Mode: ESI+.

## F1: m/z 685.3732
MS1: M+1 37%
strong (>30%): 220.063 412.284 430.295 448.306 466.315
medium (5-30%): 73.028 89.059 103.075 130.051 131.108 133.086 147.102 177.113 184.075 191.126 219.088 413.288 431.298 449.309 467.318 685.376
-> By mass alone: 89.059 C4H9O2+, 73.028 C3H5O2+. Commonly read as 89.059 (polyethylene glycol unit), though other structures fit. RT = 5.7 min CE 20.

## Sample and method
Source: Homo sapiens
Instrument: Bruker Impact II QqTOF
Clinical group: decompensated NAFLD-related cirrhosis
Material: serum
Method: HILIC; SeQuant ZIC-pHILIC Column; Bruker Impact II QqTOF
Sample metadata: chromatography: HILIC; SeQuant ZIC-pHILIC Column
Data set: Cirrhosis-related metabolomics study
